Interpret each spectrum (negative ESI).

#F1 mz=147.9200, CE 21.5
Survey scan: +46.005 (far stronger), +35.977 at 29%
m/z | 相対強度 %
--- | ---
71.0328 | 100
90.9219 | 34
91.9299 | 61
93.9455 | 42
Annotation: Reads as inorganic or metal-containing ion. Retention time: 8.1 min.

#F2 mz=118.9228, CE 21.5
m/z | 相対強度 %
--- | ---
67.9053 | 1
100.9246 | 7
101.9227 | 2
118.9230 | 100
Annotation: Reads as inorganic or metal-containing ion. A better scan would help confirm this. Retention time: 8.1 min.

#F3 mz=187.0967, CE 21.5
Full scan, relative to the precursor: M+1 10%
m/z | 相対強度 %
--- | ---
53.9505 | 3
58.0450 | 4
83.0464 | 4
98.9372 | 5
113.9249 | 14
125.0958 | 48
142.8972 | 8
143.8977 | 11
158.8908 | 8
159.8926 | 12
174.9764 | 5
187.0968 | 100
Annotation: Reads as inorganic or metal-containing ion. A better scan would help confirm this. Retention time: 8.1 min.

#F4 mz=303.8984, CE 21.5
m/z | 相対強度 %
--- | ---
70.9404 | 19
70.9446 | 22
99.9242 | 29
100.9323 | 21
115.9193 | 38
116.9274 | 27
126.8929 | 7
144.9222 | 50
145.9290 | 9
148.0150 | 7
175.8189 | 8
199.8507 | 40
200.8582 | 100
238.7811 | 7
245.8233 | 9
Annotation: Reads as inorganic or metal-containing ion. Retention time: 8.1 min.

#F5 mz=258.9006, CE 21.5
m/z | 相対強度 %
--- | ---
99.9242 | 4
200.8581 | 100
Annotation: Reads as inorganic or metal-containing ion. A better scan would help confirm this. Retention time: 8.0 min.

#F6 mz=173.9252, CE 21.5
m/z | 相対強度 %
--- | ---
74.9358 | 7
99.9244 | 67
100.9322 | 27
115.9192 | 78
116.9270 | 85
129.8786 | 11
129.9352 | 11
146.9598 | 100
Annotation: Reads as inorganic or metal-containing ion. Retention time: 8.1 min.

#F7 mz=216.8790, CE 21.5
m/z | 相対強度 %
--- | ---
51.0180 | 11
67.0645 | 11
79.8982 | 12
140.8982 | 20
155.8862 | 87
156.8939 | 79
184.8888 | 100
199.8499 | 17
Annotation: Reads as inorganic or metal-containing ion. Retention time: 8.2 min.

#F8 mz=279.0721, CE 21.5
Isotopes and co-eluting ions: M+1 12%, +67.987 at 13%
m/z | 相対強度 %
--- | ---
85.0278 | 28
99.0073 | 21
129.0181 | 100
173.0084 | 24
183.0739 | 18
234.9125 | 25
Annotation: The ion is C10H15O9-. Retention time: 8.2 min.

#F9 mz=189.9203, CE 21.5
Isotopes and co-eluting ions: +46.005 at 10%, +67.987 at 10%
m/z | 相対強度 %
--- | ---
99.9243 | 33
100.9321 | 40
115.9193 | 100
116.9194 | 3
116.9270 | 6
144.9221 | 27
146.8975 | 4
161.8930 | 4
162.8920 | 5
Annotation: Reads as inorganic or metal-containing ion. Retention time: 8.1 min.

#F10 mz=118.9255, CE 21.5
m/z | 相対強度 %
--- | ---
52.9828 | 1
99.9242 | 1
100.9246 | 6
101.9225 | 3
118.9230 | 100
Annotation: Reads as inorganic or metal-containing ion. The spectrum may be mixed. Retention time: 8.2 min.

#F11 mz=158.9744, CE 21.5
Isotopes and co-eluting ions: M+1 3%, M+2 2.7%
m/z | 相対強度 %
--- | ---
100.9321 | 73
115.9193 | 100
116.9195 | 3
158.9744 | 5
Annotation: Reads as inorganic or metal-containing ion. Retention time: 8.1 min.

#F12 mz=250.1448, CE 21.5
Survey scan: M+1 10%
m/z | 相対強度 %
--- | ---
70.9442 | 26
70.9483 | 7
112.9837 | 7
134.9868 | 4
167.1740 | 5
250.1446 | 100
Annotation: Reads as inorganic or metal-containing ion. A better scan would help confirm this. Retention time: 8.1 min.

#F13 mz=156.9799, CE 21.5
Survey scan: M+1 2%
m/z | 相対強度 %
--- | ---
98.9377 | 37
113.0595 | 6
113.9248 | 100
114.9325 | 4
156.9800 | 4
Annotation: Reads as inorganic or metal-containing ion. Retention time: 8.0 min.

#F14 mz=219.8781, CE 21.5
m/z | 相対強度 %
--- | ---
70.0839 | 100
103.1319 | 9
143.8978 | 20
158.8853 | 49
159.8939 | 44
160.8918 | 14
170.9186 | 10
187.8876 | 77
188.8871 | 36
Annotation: Reads as inorganic or metal-containing ion. Retention time: 8.1 min.

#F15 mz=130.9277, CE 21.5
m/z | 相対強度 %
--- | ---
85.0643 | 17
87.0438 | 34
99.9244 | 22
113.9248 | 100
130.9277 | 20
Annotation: Reads as inorganic or metal-containing ion. Retention time: 8.2 min.

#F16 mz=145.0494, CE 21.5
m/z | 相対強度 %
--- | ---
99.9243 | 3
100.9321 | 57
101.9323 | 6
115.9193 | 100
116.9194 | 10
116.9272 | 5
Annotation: Reads as inorganic or metal-containing ion. The spectrum may be mixed. Retention time: 8.2 min.

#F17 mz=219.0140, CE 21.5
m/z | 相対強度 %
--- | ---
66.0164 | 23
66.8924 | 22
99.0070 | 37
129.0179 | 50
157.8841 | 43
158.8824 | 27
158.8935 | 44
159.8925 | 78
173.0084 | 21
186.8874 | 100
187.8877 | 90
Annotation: Reads as inorganic or metal-containing ion. Retention time: 8.1 min.

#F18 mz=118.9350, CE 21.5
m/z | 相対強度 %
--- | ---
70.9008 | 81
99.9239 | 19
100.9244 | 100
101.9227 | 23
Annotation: Reads as inorganic or metal-containing ion. A better scan would help confirm this. The spectrum may be mixed. Retention time: 8.2 min.

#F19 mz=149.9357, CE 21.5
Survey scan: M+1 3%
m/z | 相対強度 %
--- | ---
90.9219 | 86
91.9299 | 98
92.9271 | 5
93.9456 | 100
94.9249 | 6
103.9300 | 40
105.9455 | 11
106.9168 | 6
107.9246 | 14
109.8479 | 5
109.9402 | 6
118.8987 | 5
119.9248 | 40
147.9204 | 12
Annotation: Reads as inorganic or metal-containing ion. Retention time: 8.1 min.

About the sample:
Source: Solanum lycopersicum
MS platform: Thermo Q Exactive Plus Orbitrap
Preparation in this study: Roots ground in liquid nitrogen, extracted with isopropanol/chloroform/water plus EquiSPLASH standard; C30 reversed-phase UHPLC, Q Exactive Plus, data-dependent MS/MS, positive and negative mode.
Material: roots
Treatment: hypoxia (48 h waterlogging)
Extract: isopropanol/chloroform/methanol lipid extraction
Method: C30 reversed phase, negative mode
Strain: Moneymaker
Study: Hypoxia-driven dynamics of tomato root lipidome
